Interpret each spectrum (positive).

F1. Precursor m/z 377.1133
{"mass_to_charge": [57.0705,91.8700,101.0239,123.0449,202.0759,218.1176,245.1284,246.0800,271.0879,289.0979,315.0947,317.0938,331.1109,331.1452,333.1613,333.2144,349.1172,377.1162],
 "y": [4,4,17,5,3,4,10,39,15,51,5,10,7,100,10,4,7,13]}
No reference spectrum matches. Formula: undetermined. Losses from the precursor: C2H4O2 to 317.0938. Small ions: 101.0239 C4H5O3+. Retention time: 12.2 min.

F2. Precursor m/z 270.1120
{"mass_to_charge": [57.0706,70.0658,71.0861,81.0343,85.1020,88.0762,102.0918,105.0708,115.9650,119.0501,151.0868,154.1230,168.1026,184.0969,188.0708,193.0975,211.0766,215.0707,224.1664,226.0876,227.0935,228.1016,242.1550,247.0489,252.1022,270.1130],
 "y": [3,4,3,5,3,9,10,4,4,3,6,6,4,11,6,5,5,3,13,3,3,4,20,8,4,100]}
Best ion formula, uncertain: C16H16NO3+. A better scan would help confirm this. Retention time: 12.2 min.

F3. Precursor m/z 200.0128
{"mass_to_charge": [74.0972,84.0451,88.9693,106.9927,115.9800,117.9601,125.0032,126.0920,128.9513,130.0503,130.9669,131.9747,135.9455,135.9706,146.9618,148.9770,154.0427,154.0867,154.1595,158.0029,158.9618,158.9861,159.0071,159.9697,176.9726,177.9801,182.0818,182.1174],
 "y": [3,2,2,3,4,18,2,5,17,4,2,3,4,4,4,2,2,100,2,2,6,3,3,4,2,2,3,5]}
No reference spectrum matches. Formula: undetermined. Retention time: 12.2 min.

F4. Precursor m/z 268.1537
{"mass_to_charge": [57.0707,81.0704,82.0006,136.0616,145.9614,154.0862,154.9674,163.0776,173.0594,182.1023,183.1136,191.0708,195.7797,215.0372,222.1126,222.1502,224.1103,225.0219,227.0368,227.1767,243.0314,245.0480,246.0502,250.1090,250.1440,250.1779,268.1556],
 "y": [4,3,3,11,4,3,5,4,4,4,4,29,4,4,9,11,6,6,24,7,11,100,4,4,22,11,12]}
Best ion formula, uncertain: C14H22NO4+. Retention time: 12.2 min.

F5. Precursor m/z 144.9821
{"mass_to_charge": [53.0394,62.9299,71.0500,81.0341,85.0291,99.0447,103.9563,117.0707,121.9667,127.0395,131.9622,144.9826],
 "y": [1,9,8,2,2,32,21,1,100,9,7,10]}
Likely inorganic or metal-containing ion. Retention time: 12.2 min.

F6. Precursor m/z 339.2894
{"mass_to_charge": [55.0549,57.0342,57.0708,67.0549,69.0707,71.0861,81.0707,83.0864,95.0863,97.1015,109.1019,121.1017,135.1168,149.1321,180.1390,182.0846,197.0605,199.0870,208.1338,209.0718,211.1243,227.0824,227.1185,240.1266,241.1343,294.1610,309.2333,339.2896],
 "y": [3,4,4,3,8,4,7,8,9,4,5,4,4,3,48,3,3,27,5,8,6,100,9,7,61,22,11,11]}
Best ion formula, uncertain: C21H39O3+. Much of the strong signal is not assigned to this ion. Retention time: 12.2 min.

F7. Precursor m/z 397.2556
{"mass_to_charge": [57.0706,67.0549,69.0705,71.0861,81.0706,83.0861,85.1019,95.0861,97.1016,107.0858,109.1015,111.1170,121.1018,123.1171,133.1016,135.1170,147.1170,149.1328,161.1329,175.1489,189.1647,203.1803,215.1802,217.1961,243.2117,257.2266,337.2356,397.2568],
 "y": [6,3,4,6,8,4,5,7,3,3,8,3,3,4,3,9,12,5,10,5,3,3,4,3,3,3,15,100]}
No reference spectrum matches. Formula candidates: C20H38NaO6+ (96% of fragment height). Losses from the precursor: C2H4O2 to 337.2356. Small ions: 161.1329 C12H17+, 149.1328 C11H17+, 147.1170 C11H15+, 135.1170 C10H15+, 133.1016 C10H13+, 123.1171 C9H15+, 121.1018 C9H13+, 111.1170 C8H15+, 109.1015 C8H13+, 107.0858 C8H11+, 97.1016 C7H13+, 95.0861 C7H11+, 85.1019 C6H13+, 83.0861 C6H11+, 81.0706 C6H9+, 71.0861 C5H11+, 69.0705 C5H9+, 67.0549 C5H7+, 57.0706 C4H9+. Retention time: 12.2 min.

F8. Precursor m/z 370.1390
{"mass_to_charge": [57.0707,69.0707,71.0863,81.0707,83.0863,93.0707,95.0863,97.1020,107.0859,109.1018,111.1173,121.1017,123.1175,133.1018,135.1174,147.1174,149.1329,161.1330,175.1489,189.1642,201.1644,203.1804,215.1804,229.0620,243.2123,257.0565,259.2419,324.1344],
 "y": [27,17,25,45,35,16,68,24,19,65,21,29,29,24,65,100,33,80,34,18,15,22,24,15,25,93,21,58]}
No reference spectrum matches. Formula: undetermined. Losses from the precursor: CH2O2 to 324.1344. Small ions: 161.1330 C12H17+, 149.1329 C11H17+, 147.1174 C11H15+, 135.1174 C10H15+, 133.1018 C10H13+, 123.1175 C9H15+, 121.1017 C9H13+, 111.1173 C8H15+, 109.1018 C8H13+, 107.0859 C8H11+, 97.1020 C7H13+, 95.0863 C7H11+, 93.0707 C7H9+, 83.0863 C6H11+, 81.0707 C6H9+, 71.0863 C5H11+, 69.0707 C5H9+, 57.0707 C4H9+. Retention time: 12.2 min.

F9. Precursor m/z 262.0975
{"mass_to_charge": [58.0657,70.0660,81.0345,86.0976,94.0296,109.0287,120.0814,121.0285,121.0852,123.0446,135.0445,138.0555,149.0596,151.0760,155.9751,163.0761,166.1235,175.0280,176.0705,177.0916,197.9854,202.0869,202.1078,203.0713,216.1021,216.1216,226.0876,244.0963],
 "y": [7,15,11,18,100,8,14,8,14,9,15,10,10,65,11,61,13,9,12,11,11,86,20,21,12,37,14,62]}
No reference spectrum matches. Formula: undetermined. Small ions: 138.0555 C7H8NO2+, 123.0446 C7H7O2+, 120.0814 C8H10N+, 109.0287 C6H5O2+, 94.0296 C5H4NO+, 70.0660 C4H8N+, 58.0657 C3H8N+. Possible markers: 70.0660 (proline immonium). Retention time: 12.2 min.

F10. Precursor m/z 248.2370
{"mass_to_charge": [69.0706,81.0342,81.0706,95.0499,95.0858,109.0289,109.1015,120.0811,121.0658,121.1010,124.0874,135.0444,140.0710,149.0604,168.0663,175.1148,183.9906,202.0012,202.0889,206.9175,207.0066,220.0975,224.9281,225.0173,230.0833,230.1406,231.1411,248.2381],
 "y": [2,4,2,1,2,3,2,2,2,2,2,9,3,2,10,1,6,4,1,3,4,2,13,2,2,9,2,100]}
Best ion formula, uncertain: C17H30N+. Retention time: 12.2 min.

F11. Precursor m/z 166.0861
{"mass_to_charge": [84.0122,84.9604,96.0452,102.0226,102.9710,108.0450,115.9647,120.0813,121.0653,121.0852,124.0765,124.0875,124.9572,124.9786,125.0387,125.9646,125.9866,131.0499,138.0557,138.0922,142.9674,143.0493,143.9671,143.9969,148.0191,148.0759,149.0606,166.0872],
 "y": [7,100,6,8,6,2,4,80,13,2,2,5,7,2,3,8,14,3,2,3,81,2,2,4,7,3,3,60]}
Composition C9H12NO2+; not identified further. Retention time: 12.2 min.

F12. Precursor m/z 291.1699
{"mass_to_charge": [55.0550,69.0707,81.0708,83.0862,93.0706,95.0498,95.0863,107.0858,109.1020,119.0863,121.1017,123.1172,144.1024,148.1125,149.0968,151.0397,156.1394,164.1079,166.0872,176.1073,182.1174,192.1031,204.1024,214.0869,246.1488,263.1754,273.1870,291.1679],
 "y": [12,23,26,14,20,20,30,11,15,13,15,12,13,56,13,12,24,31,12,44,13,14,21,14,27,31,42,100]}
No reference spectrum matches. Formula: undetermined. Losses from the precursor: CO to 263.1754, CH3NO to 246.1488. Small ions: 166.0872 C9H12NO2+, 164.1079 C10H14NO+, 156.1394 C9H18NO+, 149.0968 C10H13O+, 148.1125 C10H14N+, 144.1024 C7H14NO2+, 123.1172 C9H15+, 121.1017 C9H13+, 119.0863 C9H11+, 109.1020 C8H13+, 107.0858 C8H11+, 95.0863 C7H11+, 95.0498 C6H7O+, 93.0706 C7H9+, 83.0862 C6H11+, 81.0708 C6H9+, 69.0707 C5H9+, 55.0550 C4H7+. Retention time: 12.2 min.

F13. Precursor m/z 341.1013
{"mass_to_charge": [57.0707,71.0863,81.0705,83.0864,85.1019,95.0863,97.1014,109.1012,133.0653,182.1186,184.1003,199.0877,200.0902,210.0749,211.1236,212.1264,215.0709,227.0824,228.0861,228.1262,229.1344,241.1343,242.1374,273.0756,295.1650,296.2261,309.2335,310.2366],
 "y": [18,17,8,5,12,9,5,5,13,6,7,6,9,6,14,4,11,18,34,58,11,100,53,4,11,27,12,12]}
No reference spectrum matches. Formula: undetermined. Small ions: 95.0863 C7H11+, 85.1019 C6H13+, 83.0864 C6H11+, 81.0705 C6H9+, 71.0863 C5H11+. Retention time: 12.2 min.

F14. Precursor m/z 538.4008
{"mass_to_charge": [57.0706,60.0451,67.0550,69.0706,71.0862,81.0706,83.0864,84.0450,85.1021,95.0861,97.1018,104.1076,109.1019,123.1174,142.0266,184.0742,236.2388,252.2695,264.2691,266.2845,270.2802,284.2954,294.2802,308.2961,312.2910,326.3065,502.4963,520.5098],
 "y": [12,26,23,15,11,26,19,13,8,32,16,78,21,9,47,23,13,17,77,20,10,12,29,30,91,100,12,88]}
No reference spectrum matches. Formula: undetermined. Small ions: 123.1174 C9H15+, 109.1019 C8H13+, 104.1076 C5H14NO+, 97.1018 C7H13+, 95.0861 C7H11+, 85.1021 C6H13+, 84.0450 C4H6NO+, 83.0864 C6H11+, 81.0706 C6H9+, 71.0862 C5H11+, 69.0706 C5H9+, 67.0550 C5H7+, 60.0451 C2H6NO+, 57.0706 C4H9+. Possible markers: 104.1076 (choline). Retention time: 12.2 min.

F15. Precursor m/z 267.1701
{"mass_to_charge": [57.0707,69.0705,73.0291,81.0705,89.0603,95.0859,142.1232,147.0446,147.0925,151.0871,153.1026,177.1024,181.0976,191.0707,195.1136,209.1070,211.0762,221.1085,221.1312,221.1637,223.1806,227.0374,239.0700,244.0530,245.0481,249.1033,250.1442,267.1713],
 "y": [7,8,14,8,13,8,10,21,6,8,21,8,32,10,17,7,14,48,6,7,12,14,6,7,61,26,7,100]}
Best ion formula, uncertain: C14H23N2O3+. Retention time: 12.2 min.

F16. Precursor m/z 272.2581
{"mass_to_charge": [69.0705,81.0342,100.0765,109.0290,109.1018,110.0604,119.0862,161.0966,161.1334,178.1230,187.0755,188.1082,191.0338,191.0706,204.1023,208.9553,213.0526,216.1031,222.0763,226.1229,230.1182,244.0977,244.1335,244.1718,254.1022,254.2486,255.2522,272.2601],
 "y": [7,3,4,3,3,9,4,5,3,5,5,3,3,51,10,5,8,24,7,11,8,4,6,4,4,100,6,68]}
C16H34NO2+; most likely C16H33NO2 as [M+H]+. No structure assigned. Retention time: 12.2 min.
Peak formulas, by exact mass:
m/z 69.0705 C5H9+
m/z 254.2486 C16H32NO+ loss of H2O
m/z 272.2601 C16H34NO2+ (precursor)

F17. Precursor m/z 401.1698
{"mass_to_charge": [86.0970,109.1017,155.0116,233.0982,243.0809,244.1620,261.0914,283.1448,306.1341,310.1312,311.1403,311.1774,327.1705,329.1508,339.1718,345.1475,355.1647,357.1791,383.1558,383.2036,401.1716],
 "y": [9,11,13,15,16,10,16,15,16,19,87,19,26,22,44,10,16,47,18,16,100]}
Best ion formula, uncertain: C21H25N2O6+. Retention time: 12.2 min.
Peak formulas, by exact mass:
m/z 86.0970 C5H12N+
m/z 109.1017 C8H13+
m/z 243.0809 C18H11O+
m/z 261.0914 C18H13O2+
m/z 283.1448 C17H19N2O2+
m/z 306.1341 C16H20NO5+ loss of C5H5NO
m/z 311.1403 C18H19N2O3+ loss of C3H6O3
m/z 311.1774 C19H23N2O2+ loss of C2H2O4
m/z 329.1508 C18H21N2O4+ loss of C3H4O2
m/z 339.1718 C20H23N2O3+ loss of CH2O3
m/z 401.1716 C21H25N2O6+ (precursor)

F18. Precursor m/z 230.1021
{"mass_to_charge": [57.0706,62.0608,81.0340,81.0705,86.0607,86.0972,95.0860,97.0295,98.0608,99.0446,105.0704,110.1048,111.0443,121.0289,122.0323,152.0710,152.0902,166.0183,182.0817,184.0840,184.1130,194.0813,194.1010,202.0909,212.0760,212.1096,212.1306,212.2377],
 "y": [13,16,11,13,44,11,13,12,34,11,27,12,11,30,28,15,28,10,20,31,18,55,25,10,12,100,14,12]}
Best ion formula, uncertain: C10H16NO5+. Retention time: 12.2 min.
Peak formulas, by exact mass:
m/z 57.0706 C4H9+
m/z 62.0608 C2H8NO+
m/z 81.0340 C5H5O+
m/z 81.0705 C6H9+
m/z 86.0607 C4H8NO+
m/z 86.0972 C5H12N+
m/z 95.0860 C7H11+
m/z 97.0295 C5H5O2+
m/z 98.0608 C5H8NO+
m/z 99.0446 C5H7O2+
m/z 105.0704 C8H9+
m/z 111.0443 C6H7O2+
m/z 121.0289 C7H5O2+
m/z 152.0710 C8H10NO2+ loss of C2H6O3
m/z 182.0817 C9H12NO3+ loss of CH4O2
m/z 194.0813 C10H12NO3+ loss of 2 H2O

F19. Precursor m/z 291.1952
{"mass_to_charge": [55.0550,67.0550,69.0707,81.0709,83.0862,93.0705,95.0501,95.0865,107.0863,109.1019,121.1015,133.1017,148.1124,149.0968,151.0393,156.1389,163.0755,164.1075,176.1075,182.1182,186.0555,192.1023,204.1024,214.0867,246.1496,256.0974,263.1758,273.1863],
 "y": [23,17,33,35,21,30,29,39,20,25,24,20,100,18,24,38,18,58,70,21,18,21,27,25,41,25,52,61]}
Composition C18H27O3+; not identified further. Retention time: 12.2 min.

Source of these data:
Source given for the study: cereal vinegar sediment (food)
Instrument: Q Exactive HF-X
Preparation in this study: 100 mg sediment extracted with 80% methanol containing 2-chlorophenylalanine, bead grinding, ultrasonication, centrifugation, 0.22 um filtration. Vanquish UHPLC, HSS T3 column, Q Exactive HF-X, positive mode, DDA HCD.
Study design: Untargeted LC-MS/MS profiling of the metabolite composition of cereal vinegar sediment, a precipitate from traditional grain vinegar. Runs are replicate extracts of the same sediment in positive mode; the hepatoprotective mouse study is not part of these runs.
This injection: material: cereal vinegar sediment; extract: 80% methanol; method: positive mode, HSS T3, Q Exactive HF-X
Project: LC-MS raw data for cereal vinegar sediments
Keywords: cereal vinegar sediment, LC-MS
